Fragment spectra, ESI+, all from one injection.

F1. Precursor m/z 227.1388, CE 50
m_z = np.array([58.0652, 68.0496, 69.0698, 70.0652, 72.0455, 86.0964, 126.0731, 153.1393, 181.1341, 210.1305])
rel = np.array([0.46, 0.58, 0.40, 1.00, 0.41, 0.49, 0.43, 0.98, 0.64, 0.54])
assignment = ["C3H8N+", "C4H6N+", "C5H9+", "C4H8N+", "", "C5H12N+", "", "C9H17N2+", "C10H17N2O+", ""]
ID: Likely formula C11H18N2O3 ([M+H]+, ion C11H19N2O3+). Confidence 0.82. Elutes at 18.7 min.

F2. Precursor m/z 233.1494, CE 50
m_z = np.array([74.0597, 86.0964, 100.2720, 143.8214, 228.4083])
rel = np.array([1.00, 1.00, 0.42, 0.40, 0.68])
assignment = ["C3H8NO+", "C5H12N+", "", "", ""]
ID: Ion formula C10H21N2O4+; adduct and structure open. Class: Carboxylic acids and derivatives. Confidence 0.96. Elutes at 18.7 min.

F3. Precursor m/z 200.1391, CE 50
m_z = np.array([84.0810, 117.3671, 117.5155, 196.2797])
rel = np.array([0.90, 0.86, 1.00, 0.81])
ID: Ion formula C9H18N3O2+; adduct and structure open. This scan alone may not settle the call. Much of the strong signal is not assigned to this ion. Elutes at 18.7 min.

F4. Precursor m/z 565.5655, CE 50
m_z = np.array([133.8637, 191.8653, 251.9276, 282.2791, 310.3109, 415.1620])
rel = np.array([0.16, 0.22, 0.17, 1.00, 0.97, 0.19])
assignment = ["", "", "", "C18H36NO+", "C20H40NO+", ""]
ID: Tentative composition C36H73N2O2+. Confidence 0.77. Elutes at 18.7 min.
Candidates for C36H72N2O2 [M+H]+, with the chance of each: N-[2-(hexadecanoylamino)ethyl]octadecanamide, CCCCCCCCCCCCCCCCCC(=O)NCCNC(=O)CCCCCCCCCCCCCCC, p=15%; something else, p=85%

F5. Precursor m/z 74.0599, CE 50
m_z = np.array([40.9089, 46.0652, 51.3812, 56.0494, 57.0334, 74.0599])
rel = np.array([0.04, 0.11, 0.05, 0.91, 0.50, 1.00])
assignment = ["", "C2H8N+", "", "C3H6N+", "C3H5O+", "C3H8NO+ (precursor)"]
ID: Likely formula C3H7NO ([M+H]+, ion C3H8NO+). Confidence 0.89. Elutes at 18.7 min.
Candidates for C3H7NO [M+H]+, with the chance of each: Aminoacetone, CC(=O)CN, p=39%; Propanamide, CCC(N)=O, p=9%; 2-aminoprop-2-en-1-ol, C=C(N)CO, p=3%; something else, p=49%

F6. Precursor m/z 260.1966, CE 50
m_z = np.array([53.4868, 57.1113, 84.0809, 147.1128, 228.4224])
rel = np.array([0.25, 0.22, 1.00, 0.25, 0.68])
assignment = ["", "", "C5H10N+", "C6H15N2O2+", ""]
ID: Tentative composition C12H26N3O3+. Class: Carboxylic acids and derivatives. Confidence 0.57. Elutes at 18.7 min.

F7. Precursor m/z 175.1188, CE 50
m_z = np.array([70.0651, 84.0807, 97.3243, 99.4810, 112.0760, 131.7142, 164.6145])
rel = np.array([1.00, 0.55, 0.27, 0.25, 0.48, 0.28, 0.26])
assignment = ["C4H8N+", "C5H10N+", "", "", "", "", ""]
ID: Likely formula C6H14N4O2 ([M+H]+, ion C6H15N4O2+). Confidence 0.83. The spectrum may be mixed. Elutes at 18.7 min.
Candidates for C6H14N4O2 [M+H]+, with the chance of each: Arginine, NC(N)=NCCCC(N)C(=O)O, p=42%; something else, p=58%

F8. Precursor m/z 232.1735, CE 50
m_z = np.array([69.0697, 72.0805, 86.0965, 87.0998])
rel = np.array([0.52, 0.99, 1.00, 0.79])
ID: Tentatively ValylIsoleucine, CCC(C)C(NC(=O)C(N)C(C)C)C(=O)O or a related isomer (C11H22N2O3, [M+H]+). Class: Carboxylic acids and derivatives. What was isolated is the M+1 isotope of that ion. Confidence 0.51. Elutes at 18.7 min.

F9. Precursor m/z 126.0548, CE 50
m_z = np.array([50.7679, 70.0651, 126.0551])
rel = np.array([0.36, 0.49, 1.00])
assignment = ["", "C4H8N+", "C6H8NO2+ (precursor)"]
ID: Ion formula C6H8NO2+; adduct and structure open. This scan alone may not settle the call. Confidence 0.98. Elutes at 18.7 min.

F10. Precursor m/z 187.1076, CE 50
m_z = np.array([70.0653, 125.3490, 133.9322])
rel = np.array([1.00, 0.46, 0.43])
assignment = ["C4H8N+", "", ""]
ID: Likely formula C8H14N2O3 ([M+H]+, ion C8H15N2O3+). Class: Carboxylic acids and derivatives. This scan alone may not settle the call. Confidence 0.78. Elutes at 18.7 min.
Candidates for C8H14N2O3 [M+H]+, with the chance of each: Alanyl-proline, CC(N)C(=O)N1CCCC1C(=O)O, p=29%; Methyl prolylglycinate, COC(=O)CNC(=O)C1CCCN1, p=3%; something else, p=68%

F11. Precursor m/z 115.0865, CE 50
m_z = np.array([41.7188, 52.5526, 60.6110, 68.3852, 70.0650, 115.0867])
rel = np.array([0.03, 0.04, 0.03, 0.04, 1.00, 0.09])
assignment = ["", "", "", "", "C4H8N+", "C5H11N2O+ (precursor)"]
ID: Ion formula C5H11N2O+; adduct and structure open. This scan alone may not settle the call. Confidence 0.98. Elutes at 18.7 min.
Candidates, with the chance of each: Ornithine, NCCCC(N)C(=O)O as [M+H-H2O]+, p=30%; prolinamide, NC(=O)C1CCCN1 as [M+H]+, p=7%; 3-aminopiperidin-2-one, NC1CCCNC1=O as [M+H]+, p=4%; something else, p=59%

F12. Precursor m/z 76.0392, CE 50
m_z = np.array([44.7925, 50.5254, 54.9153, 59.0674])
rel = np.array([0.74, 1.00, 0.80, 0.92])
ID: Tentative composition C2H6NO2+. This scan alone may not settle the call. Much of the strong signal is not assigned to this ion. Elutes at 18.7 min.

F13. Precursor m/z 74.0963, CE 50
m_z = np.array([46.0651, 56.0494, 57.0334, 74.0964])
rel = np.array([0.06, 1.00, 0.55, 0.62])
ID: Tentative composition C4H12N+. The spectrum may be mixed. Elutes at 18.7 min.

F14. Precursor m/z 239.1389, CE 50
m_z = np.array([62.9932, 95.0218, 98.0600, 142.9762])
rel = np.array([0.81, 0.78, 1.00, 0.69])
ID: Ion formula C12H19N2O3+; adduct and structure open. This scan alone may not settle the call. Much of the strong signal is not assigned to this ion. Elutes at 18.7 min.

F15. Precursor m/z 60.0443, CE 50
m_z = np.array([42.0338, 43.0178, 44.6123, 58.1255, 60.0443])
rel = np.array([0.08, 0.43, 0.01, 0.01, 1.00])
assignment = ["C2H4N+", "C2H3O+", "", "", "C2H6NO+ (precursor)"]
ID: Ion formula C2H6NO+; adduct and structure open. Class: Carboximidic acids and derivatives. Possibly formed in the source. Confidence 1.00. Elutes at 18.7 min.

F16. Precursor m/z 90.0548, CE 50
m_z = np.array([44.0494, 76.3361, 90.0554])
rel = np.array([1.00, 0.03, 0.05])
assignment = ["C2H6N+", "", "C3H8NO2+ (precursor)"]
ID: Likely formula C3H7NO2 ([M+H]+, ion C3H8NO2+). This scan alone may not settle the call. Confidence 0.71. Elutes at 18.7 min.
Candidates for C3H7NO2 [M+H]+, with the chance of each: Alanine, CC(N)C(=O)O, p=31%; Sarcosine, CNCC(=O)O, p=4%; beta-Alanine, NCCC(=O)O, p=3%; something else, p=62%

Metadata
Source: Escherichia coli
MS platform: Thermo Orbitrap Exploris 240
Strain: clinical isolate
Time: 0 h
Dose: 4x MIC
Material: culture supernatant
Project: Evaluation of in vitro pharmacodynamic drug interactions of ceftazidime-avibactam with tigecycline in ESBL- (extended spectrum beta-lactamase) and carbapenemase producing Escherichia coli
